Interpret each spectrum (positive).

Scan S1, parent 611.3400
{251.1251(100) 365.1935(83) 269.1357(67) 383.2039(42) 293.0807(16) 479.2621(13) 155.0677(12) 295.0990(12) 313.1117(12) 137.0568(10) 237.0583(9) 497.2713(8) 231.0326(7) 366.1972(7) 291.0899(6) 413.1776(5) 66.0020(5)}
Not annotated. Retention time: 383 s.

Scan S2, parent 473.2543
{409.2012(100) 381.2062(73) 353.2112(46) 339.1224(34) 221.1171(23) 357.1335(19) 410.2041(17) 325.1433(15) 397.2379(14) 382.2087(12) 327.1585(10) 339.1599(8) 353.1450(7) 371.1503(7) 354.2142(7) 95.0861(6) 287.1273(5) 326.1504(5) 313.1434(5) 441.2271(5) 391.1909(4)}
By mass alone: 95.0861 C7H11+. Retention time: 463 s.

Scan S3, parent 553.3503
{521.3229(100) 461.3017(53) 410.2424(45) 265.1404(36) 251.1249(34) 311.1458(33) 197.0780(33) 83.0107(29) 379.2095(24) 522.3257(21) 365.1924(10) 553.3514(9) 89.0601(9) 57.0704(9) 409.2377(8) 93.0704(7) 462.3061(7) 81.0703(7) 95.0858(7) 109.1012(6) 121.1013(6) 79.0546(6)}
By mass alone: 109.1012 C8H13+, 95.0858 C7H11+, 93.0704 C7H9+, 89.0601 C4H9O2+, 81.0703 C6H9+, 79.0546 C6H7+, 57.0704 C4H9+. Retention time: 413 s.

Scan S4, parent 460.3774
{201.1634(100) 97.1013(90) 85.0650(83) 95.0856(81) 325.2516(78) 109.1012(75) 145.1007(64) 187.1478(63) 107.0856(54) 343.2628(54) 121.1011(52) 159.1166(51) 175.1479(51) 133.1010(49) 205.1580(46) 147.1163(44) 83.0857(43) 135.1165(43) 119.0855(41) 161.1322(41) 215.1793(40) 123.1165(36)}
By mass alone: 161.1322 C12H17+, 159.1166 C12H15+, 123.1165 C9H15+, 119.0855 C9H11+, 109.1012 C8H13+, 107.0856 C8H11+, 97.1013 C7H13+, 95.0856 C7H11+, 85.0650 C5H9O+, 83.0857 C6H11+. Retention time: 466 s.

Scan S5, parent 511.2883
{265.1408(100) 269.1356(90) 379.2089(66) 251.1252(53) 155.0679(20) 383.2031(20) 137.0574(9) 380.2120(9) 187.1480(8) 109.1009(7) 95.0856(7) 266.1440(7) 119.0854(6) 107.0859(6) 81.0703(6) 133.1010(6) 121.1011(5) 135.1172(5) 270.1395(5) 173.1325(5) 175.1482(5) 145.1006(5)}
By mass alone: 173.1325 C13H17+, 119.0854 C9H11+, 109.1009 C8H13+, 107.0859 C8H11+, 95.0856 C7H11+, 81.0703 C6H9+. Retention time: 381 s.

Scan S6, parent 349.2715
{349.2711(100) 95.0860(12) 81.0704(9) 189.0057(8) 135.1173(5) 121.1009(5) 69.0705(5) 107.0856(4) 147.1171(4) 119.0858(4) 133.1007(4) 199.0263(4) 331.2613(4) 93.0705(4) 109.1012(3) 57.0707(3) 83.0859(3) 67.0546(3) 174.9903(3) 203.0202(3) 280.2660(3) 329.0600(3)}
By mass alone: 147.1171 C11H15+, 119.0858 C9H11+, 109.1012 C8H13+, 107.0856 C8H11+, 95.0860 C7H11+, 93.0705 C7H9+, 83.0859 C6H11+, 81.0704 C6H9+, 69.0705 C5H9+, 67.0546 C5H7+. Retention time: 406 s.

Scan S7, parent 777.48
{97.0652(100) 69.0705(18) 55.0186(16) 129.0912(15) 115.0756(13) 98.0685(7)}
By mass alone: 129.0912 C7H13O2+, 115.0756 C6H11O2+, 97.0652 C6H9O+. Retention time: 467 s.

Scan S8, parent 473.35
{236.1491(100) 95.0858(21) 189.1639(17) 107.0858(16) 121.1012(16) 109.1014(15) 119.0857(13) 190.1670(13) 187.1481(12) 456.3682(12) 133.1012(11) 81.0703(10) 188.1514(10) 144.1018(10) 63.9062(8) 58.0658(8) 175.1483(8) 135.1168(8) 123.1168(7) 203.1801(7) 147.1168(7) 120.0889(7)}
By mass alone: 147.1168 C11H15+, 144.1018 C7H14NO2+, 123.1168 C9H15+, 119.0857 C9H11+, 109.1014 C8H13+, 107.0858 C8H11+, 95.0858 C7H11+, 81.0703 C6H9+. Retention time: 383 s.

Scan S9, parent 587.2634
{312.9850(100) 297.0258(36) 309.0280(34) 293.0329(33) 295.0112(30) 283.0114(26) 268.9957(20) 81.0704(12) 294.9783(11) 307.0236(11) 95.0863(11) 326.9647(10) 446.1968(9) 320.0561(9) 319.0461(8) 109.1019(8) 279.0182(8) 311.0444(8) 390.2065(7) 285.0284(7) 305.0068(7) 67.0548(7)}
By mass alone: 81.0704 C6H9+, 67.0548 C5H7+. Retention time: 434 s.

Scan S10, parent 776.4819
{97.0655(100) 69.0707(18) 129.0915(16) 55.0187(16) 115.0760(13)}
By mass alone: 129.0915 C7H13O2+, 115.0760 C6H11O2+, 97.0655 C6H9O+. Retention time: 467 s.

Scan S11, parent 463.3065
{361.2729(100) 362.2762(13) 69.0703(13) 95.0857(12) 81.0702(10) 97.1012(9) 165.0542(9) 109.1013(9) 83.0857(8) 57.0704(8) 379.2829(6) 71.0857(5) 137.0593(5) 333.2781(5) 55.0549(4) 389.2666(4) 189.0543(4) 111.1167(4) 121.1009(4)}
By mass alone: 109.1013 C8H13+, 97.1012 C7H13+, 95.0857 C7H11+, 83.0857 C6H11+, 81.0702 C6H9+, 71.0857 C5H11+, 69.0703 C5H9+, 57.0704 C4H9+. Retention time: 465 s.

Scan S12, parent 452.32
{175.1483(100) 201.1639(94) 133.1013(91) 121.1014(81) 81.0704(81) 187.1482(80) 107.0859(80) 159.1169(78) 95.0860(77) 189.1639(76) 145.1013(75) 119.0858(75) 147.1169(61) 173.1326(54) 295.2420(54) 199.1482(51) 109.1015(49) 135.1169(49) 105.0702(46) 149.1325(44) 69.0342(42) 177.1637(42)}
By mass alone: 173.1326 C13H17+, 159.1169 C12H15+, 149.1325 C11H17+, 147.1169 C11H15+, 145.1013 C11H13+, 119.0858 C9H11+, 109.1015 C8H13+, 107.0859 C8H11+, 105.0702 C8H9+, 95.0860 C7H11+, 81.0704 C6H9+. Retention time: 424 s.

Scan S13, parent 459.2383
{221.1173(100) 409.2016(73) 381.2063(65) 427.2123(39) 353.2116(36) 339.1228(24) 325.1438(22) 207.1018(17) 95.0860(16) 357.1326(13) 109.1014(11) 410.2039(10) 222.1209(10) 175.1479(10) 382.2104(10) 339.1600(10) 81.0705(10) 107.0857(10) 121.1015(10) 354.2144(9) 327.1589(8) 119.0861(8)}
By mass alone: 119.0861 C9H11+, 109.1014 C8H13+, 107.0857 C8H11+, 95.0860 C7H11+, 81.0705 C6H9+. Retention time: 409 s.

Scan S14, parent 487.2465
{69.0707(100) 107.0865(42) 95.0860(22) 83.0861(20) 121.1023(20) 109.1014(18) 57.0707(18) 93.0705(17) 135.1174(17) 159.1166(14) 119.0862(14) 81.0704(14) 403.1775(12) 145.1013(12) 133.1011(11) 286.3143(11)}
By mass alone: 159.1166 C12H15+, 145.1013 C11H13+, 119.0862 C9H11+, 109.1014 C8H13+, 95.0860 C7H11+, 93.0705 C7H9+, 83.0861 C6H11+, 81.0704 C6H9+. Retention time: 445 s.

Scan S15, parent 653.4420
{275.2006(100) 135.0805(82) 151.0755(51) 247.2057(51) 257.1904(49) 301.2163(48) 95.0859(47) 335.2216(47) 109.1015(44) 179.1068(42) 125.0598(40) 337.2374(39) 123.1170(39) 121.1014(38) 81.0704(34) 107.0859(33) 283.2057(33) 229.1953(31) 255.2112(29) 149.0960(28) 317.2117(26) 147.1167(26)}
By mass alone: 149.0960 C10H13O+, 147.1167 C11H15+, 135.0805 C9H11O+, 125.0598 C7H9O2+, 123.1170 C9H15+, 109.1015 C8H13+, 107.0859 C8H11+, 95.0859 C7H11+, 81.0704 C6H9+. Retention time: 422 s.

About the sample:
Sample origin: Euphorbiaceae
Mass spectrometer: Q-Exactive Plus
Preparation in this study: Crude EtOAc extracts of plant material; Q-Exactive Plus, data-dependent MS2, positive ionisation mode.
Method: Q-Exactive Plus, ddMS2, positive mode
Material: plant crude extract
Extract: ethyl acetate
Setting: New Caledonia
Dataset: New Caledonian Euphorbiaceae part1
